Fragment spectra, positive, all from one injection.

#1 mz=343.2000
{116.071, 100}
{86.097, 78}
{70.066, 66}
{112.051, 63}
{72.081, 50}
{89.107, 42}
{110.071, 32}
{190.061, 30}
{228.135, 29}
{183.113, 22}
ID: Tentatively Leu-Asn-Pro, CC(C)CC(N)C(=O)NC(CC(N)=O)C(=O)N1CCCC1C(=O)O or a related isomer (C15H26N4O5, [M+H]+). Eluted at 47 s.
Peaks:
- 70.066 C4H8N+
- 72.081 C4H10N+
- 86.097 C5H12N+
- 89.107 C4H13N2+
- 110.071 C5H8N3+
- 112.051 C4H6N3O+
- 116.071 C5H10NO2+
- 183.113 C9H15N2O2+ loss of C6H12N2O3
- 228.135 C10H18N3O3+ loss of C5H9NO2
Ranked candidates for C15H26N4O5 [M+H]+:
- Leu-Asn-Pro, CC(C)CC(N)C(=O)NC(CC(N)=O)C(=O)N1CCCC1C(=O)O, p=10%
- Ile-Asn-Pro, CCC(C)C(N)C(=O)NC(CC(N)=O)C(=O)N1CCCC1C(=O)O, p=3%
- other, p=87%

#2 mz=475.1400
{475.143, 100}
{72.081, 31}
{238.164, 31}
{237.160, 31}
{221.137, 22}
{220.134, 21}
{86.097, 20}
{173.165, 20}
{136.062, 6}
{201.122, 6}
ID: Fragments with one fitting formula: 173.165 C9H21N2O+, 86.097 C5H12N+, 72.081 C4H10N+. Often a marker: 86.097 (leucine or isoleucine immonium); isomers are possible. No confident formula. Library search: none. Eluted at 43 s.

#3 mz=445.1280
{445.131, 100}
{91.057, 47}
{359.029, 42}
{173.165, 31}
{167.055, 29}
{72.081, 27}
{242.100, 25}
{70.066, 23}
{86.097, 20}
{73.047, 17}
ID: Reads as metal adduct ion. Eluted at 40 s.

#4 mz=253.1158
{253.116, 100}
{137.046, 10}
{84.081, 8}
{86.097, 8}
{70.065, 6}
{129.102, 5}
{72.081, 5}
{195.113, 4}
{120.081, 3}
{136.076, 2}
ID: Composition C10H18N2NaO4+; not identified further. Class: Carboxylic acids and derivatives. This ion alone may not settle the call. Eluted at 40 s.
Peaks:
- 70.065 C4H8N+ loss of C6H10NNaO4
- 72.081 C4H10N+ loss of C6H8NNaO4
- 84.081 C5H10N+ loss of C5H8NNaO4
- 86.097 C5H12N+ loss of C5H6NNaO4
- 120.081 C8H10N+ loss of C2H8NNaO4
- 129.102 C6H13N2O+ loss of C4H5NaO3
- 136.076 C8H10NO+ loss of C2H8NNaO3
- 195.113 C10H15N2O2+ loss of H3NaO2
- 253.116 precursor

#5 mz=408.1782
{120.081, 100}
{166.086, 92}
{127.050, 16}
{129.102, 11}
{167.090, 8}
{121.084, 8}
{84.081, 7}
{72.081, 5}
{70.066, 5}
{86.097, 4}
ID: Likely formula C19H25N3O7 ([M+H]+, ion C19H26N3O7+). Eluted at 34 s.
Peaks:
- 70.066 C4H8N+
- 72.081 C4H10N+
- 84.081 C5H10N+
- 86.097 C5H12N+
- 120.081 C8H10N+
- 127.050 C5H7N2O2+
- 129.102 C6H13N2O+
- 166.086 C9H12NO2+

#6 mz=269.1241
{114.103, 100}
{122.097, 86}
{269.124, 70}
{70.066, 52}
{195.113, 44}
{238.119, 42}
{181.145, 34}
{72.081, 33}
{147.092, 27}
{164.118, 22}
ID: Fragments with one fitting formula: 72.081 C4H10N+, 70.066 C4H8N+. Often a marker: 70.066 (proline immonium); isomers are possible. Tentative formulas, best first: C11H17N4O4+ (score 0.36, explains 86%). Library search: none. Eluted at 49 s.

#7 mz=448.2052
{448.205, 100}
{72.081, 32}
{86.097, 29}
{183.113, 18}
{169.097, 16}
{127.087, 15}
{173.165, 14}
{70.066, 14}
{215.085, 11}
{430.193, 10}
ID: Precursor loses H2O to 430.193. Fragments with one fitting formula: 86.097 C5H12N+, 72.081 C4H10N+, 70.066 C4H8N+. Often a marker: 86.097 (leucine or isoleucine immonium), 70.066 (proline immonium); isomers are possible. Tentative formulas, best first: C26H30N3O2S+ (score 0.48, explains 96%); C23H28F2N3O4+ (score 0.16, explains 93%). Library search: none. Eluted at 41 s.

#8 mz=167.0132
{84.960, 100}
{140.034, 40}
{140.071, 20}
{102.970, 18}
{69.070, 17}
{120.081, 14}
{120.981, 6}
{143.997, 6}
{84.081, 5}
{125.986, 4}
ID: Likely calcium adduct ion: CaC5H7N2O2+. Eluted at 48 s.

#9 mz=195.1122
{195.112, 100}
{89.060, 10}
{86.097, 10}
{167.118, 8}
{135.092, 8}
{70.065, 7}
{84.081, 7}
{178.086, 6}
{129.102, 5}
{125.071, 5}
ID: Best ion formula, uncertain: C10H15N2O2+. Eluted at 34 s.
Peaks:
- 70.065 C4H8N+ loss of C6H7NO2
- 84.081 C5H10N+ loss of C5H5NO2
- 86.097 C5H12N+ loss of C5H3NO2
- 125.071 C6H9N2O+ loss of C4H6O
- 129.102 C6H13N2O+ loss of C4H2O
- 135.092 C8H11N2+ loss of C2H4O2
- 167.118 C9H15N2O+ loss of CO
- 178.086 C10H12NO2+ loss of NH3
- 195.112 precursor

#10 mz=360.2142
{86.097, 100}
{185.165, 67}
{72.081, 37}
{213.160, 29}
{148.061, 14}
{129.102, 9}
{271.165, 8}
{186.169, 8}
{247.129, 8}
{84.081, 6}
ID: Tentatively Leu-Val-Glu, CC(C)CC(N)C(=O)NC(C(=O)NC(CCC(=O)O)C(=O)O)C(C)C or a related isomer (C16H29N3O6, [M+H]+). Class: Polypeptides. Eluted at 41 s.
Peaks:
- 72.081 C4H10N+
- 84.081 C5H10N+
- 86.097 C5H12N+
- 129.102 C6H13N2O+
- 148.061 C5H10NO4+
- 185.165 C10H21N2O+ loss of C6H9NO5
- 213.160 C11H21N2O2+ loss of C5H9NO4
- 247.129 C10H19N2O5+ loss of C6H11NO
- 271.165 C13H23N2O4+ loss of C3H7NO2
Ranked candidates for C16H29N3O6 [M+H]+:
- Leu-Val-Glu, CC(C)CC(N)C(=O)NC(C(=O)NC(CCC(=O)O)C(=O)O)C(C)C, p=8%
- Val-Leu-Glu, CC(C)CC(NC(=O)C(N)C(C)C)C(=O)NC(CCC(=O)O)C(=O)O, p=6%
- other, p=86%

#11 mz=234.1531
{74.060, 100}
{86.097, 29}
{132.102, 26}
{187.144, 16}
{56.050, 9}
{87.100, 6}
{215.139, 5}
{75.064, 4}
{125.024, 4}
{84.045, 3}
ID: Tentatively Ile-Thr, CCC(C)C(N)C(=O)NC(C(=O)O)C(C)O or a related isomer (C10H20N2O4, [M+H]+). Class: Carboxylic acids and derivatives. The selected precursor is its M+1 isotope peak. Eluted at 45 s.

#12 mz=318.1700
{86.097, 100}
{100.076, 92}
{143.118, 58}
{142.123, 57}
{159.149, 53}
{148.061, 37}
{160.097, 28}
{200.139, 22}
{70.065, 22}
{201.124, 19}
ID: Best ion formula, uncertain: C18H24NO4+. Eluted at 38 s.
Peaks:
- 70.065 C4H8N+
- 86.097 C5H12N+
- 100.076 C5H10NO+
- 142.123 C8H16NO+ loss of C10H8O3
- 148.061 C5H10NO4+ loss of C13H14
- 160.097 C7H14NO3+ loss of C11H10O

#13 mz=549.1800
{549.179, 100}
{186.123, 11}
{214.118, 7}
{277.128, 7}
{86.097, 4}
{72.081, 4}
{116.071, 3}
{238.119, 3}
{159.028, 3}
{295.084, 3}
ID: Fragments with one fitting formula: 116.071 C5H10NO2+, 86.097 C5H12N+, 72.081 C4H10N+. Often a marker: 86.097 (leucine or isoleucine immonium); isomers are possible. No confident formula. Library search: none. Eluted at 37 s.

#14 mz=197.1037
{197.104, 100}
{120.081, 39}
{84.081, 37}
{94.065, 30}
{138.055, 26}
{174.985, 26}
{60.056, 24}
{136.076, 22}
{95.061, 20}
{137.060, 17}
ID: Likely formula C8H12N4O2 ([M+H]+, ion C8H13N4O2+). Eluted at 40 s.
Peaks:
- 84.081 C5H10N+ loss of C3H3N3O2
- 94.065 C6H8N+ loss of C2H5N3O2
- 95.061 C5H7N2+ loss of C3H6N2O2
- 138.055 C7H8NO2+ loss of CH5N3
- 197.104 precursor

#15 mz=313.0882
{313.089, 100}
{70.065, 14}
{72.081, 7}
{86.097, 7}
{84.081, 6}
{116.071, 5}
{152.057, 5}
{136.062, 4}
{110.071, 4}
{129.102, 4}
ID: Fragments with one fitting formula: 86.097 C5H12N+, 84.081 C5H10N+, 72.081 C4H10N+, 70.065 C4H8N+. Often a marker: 86.097 (leucine or isoleucine immonium), 84.081 (lysine or pipecolate immonium), 70.065 (proline immonium); isomers are possible. No confident formula. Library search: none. Eluted at 30 s.

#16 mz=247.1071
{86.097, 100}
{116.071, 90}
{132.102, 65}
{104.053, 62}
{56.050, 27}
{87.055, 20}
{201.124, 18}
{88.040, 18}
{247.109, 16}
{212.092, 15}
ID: Best ion formula, uncertain: C13H15N2O3+. A better scan would help confirm this. Eluted at 44 s.

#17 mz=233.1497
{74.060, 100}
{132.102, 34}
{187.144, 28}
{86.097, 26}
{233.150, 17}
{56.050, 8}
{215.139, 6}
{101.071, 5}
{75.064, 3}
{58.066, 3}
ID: Likely formula C10H20N2O4 ([M+H]+, ion C10H21N2O4+). Class: Carboxylic acids and derivatives. Eluted at 35 s.
Peaks:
- 56.050 C3H6N+ loss of C7H15NO4
- 74.060 C3H8NO+ loss of C7H13NO3
- 86.097 C5H12N+ loss of C5H9NO4
- 101.071 C4H9N2O+ loss of C6H12O3
- 132.102 C6H14NO2+ loss of C4H7NO2
- 187.144 C9H19N2O2+ loss of CH2O2
- 215.139 C10H19N2O3+ loss of H2O
- 233.150 precursor
Ranked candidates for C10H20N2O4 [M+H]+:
- Threonylleucine, CC(C)CC(NC(=O)C(N)C(C)O)C(=O)O, p=30%
- Thr-Ile, CCC(C)C(NC(=O)C(N)C(C)O)C(=O)O, p=10%
- other, p=60%

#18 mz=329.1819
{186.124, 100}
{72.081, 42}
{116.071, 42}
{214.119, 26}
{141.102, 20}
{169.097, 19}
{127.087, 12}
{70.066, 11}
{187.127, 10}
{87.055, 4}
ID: Tentatively Asn-Val-Pro, CC(C)C(NC(=O)C(N)CC(N)=O)C(=O)N1CCCC1C(=O)O or a related isomer (C14H24N4O5, [M+H]+). Class: Carboxylic acids and derivatives. Eluted at 35 s.
Peaks:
- 70.066 C4H8N+
- 72.081 C4H10N+
- 116.071 C5H10NO2+
- 127.087 C6H11N2O+
- 141.102 C7H13N2O+ loss of C7H12N2O4
- 169.097 C8H13N2O2+ loss of C6H12N2O3
- 186.124 C8H16N3O2+ loss of C6H9NO3
- 214.119 C9H16N3O3+ loss of C5H9NO2
Ranked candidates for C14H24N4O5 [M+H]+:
- Asn-Val-Pro, CC(C)C(NC(=O)C(N)CC(N)=O)C(=O)N1CCCC1C(=O)O, p=61%
- other, p=39%

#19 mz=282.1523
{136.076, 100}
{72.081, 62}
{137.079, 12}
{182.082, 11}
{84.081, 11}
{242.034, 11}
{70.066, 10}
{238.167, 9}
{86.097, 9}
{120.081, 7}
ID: Fragments with one fitting formula: 120.081 C8H10N+, 86.097 C5H12N+, 84.081 C5H10N+, 72.081 C4H10N+, 70.066 C4H8N+. Tentative formulas, best first: C15H24NO2S+ (score 0.28, explains 55%). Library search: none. Eluted at 44 s.

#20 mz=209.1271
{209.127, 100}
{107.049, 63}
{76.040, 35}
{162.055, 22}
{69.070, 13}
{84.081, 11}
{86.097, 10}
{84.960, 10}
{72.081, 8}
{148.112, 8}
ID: Fragments with one fitting formula: 148.112 C10H14N+, 86.097 C5H12N+, 84.081 C5H10N+, 76.040 C2H6NO2+, 72.081 C4H10N+, 69.070 C5H9+. Often a marker: 86.097 (leucine or isoleucine immonium), 84.081 (lysine or pipecolate immonium); isomers are possible. No confident formula. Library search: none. Eluted at 46 s.

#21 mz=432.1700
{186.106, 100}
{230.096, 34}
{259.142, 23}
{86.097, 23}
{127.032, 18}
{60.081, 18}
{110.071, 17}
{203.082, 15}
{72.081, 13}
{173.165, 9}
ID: Fragments with one fitting formula: 86.097 C5H12N+, 72.081 C4H10N+, 60.081 C3H10N+. Often a marker: 86.097 (leucine or isoleucine immonium); isomers are possible. No confident formula. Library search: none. Eluted at 43 s.

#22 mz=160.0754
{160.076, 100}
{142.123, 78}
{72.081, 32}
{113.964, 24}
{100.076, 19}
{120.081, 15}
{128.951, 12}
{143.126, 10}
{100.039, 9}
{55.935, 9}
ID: Best ion formula, uncertain: C10H10NO+. Eluted at 31 s.

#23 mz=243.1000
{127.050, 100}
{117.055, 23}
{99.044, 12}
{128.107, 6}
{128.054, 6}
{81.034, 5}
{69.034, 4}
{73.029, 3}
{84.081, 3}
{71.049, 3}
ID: Fragments with one fitting formula: 117.055 C5H9O3+. No confident formula. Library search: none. Eluted at 32 s.

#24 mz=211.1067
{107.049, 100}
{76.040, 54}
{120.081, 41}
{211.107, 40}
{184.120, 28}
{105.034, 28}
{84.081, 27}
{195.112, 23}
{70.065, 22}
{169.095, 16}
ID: Best ion formula, uncertain: C8H16N2NaO3+. The call may need more than this one scan. Eluted at 42 s.
Peaks:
- 70.065 C4H8N+ loss of C4H8NNaO3
- 76.040 C2H6NO2+ loss of C6H10NNaO
- 84.081 C5H10N+ loss of C3H6NNaO3
- 105.034 C7H5O+ loss of CH11N2NaO2
- 107.049 C7H7O+ loss of CH9N2NaO2
- 120.081 C8H10N+ loss of H6NNaO3
- 169.095 C6H14N2NaO2+ loss of C2H2O
- 211.107 precursor

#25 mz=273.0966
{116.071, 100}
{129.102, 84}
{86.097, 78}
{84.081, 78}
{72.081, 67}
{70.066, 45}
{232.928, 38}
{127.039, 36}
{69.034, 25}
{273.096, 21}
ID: Precursor loses C6H10O4 to 127.039. Fragments with one fitting formula: 116.071 C5H10NO2+, 86.097 C5H12N+, 84.081 C5H10N+, 72.081 C4H10N+, 70.066 C4H8N+, 69.034 C4H5O+. Often a marker: 86.097 (leucine or isoleucine immonium), 84.081 (lysine or pipecolate immonium), 70.066 (proline immonium); isomers are possible. No confident formula. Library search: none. Eluted at 48 s.

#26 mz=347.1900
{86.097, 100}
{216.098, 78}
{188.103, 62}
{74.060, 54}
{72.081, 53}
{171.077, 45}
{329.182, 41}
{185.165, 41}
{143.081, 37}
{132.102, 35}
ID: Tentatively Ser-Gln-Ile, CCC(C)C(NC(=O)C(CCC(N)=O)NC(=O)C(N)CO)C(=O)O or a related isomer (C14H26N4O6, [M+H]+). Class: Carboxylic acids and derivatives. Eluted at 50 s.
Peaks:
- 72.081 C4H10N+
- 74.060 C3H8NO+
- 86.097 C5H12N+
- 132.102 C6H14NO2+
- 143.081 C6H11N2O2+
- 171.077 C7H11N2O3+ loss of C7H16N2O3
- 185.165 C10H21N2O+ loss of C4H6N2O5
- 188.103 C7H14N3O3+ loss of C7H13NO3
- 216.098 C8H14N3O4+ loss of C6H13NO2
- 329.182 C14H25N4O5+ loss of H2O
Ranked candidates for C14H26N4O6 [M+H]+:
- Ser-Gln-Ile, CCC(C)C(NC(=O)C(CCC(N)=O)NC(=O)C(N)CO)C(=O)O, p=13%
- Ser-Gln-Leu, CC(C)CC(NC(=O)C(CCC(N)=O)NC(=O)C(N)CO)C(=O)O, p=10%
- other, p=77%

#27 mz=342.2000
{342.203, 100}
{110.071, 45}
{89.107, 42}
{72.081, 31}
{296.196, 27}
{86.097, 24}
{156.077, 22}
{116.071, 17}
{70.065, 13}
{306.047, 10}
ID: Best ion formula, uncertain: C16H28N3O5+. A better scan would help confirm this. Eluted at 50 s.
Peaks:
- 70.065 C4H8N+
- 72.081 C4H10N+
- 86.097 C5H12N+
- 89.107 C4H13N2+
- 110.071 C5H8N3+
- 116.071 C5H10NO2+
- 156.077 C6H10N3O2+ loss of C10H18O3
- 296.196 C15H26N3O3+ loss of CH2O2
- 342.203 precursor

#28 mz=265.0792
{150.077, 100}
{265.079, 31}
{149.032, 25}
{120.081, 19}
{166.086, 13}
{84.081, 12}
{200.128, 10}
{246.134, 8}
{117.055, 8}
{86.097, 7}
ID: Composition C10H14N2NaO5+; not identified further. Eluted at 32 s.

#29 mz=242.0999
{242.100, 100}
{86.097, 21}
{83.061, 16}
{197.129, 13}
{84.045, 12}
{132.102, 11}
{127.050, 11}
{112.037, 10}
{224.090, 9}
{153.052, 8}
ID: Likely pantothenic acid, CC(C)(CO)C(O)C(=O)NCCC(=O)O (C9H17NO5, [M+Na]+). Eluted at 37 s.
Peaks:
- 84.045 C4H6NO+ loss of C5H11NaO4
- 86.097 C5H12N+ loss of C4H5NaO5
- 112.037 C3H7NNaO2+ loss of C6H10O3
- 132.102 C6H14NO2+ loss of C3H3NaO3
- 153.052 C6H10NaO3+ loss of C3H7NO2
- 224.090 C9H15NNaO4+ loss of H2O
- 242.100 precursor
Ranked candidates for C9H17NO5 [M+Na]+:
- pantothenic acid, CC(C)(CO)C(O)C(=O)NCCC(=O)O, p=74%
- other, p=26%

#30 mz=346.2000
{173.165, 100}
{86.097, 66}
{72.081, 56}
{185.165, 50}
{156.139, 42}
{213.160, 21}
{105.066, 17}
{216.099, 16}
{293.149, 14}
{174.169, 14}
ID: Likely formula C15H27N3O6 ([M+H]+, ion C15H28N3O6+). Eluted at 43 s.
Peaks:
- 72.081 C4H10N+
- 86.097 C5H12N+
- 105.066 C3H9N2O2+
- 156.139 C9H18NO+ loss of C6H10N2O5
- 173.165 C9H21N2O+ loss of C6H7NO5
- 185.165 C10H21N2O+ loss of C5H7NO5
- 213.160 C11H21N2O2+ loss of C4H7NO4
- 216.099 C8H14N3O4+ loss of C7H14O2
- 293.149 C15H21N2O4+ loss of 2 H2O + NH3
Ranked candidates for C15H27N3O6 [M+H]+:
- Val-Leu-Asp, CC(C)CC(NC(=O)C(N)C(C)C)C(=O)NC(CC(=O)O)C(=O)O, p=11%
- Val-Ile-Asp, CCC(C)C(NC(=O)C(N)C(C)C)C(=O)NC(CC(=O)O)C(=O)O, p=5%
- Leu-Val-Asp, CC(C)CC(N)C(=O)NC(C(=O)NC(CC(=O)O)C(=O)O)C(C)C, p=3%
- other, p=81%

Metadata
Source: Rattus norvegicus
MS platform: Q Exactive
Material: feces
Title: ONR RatStudy
Keywords: Sleep Deprivation
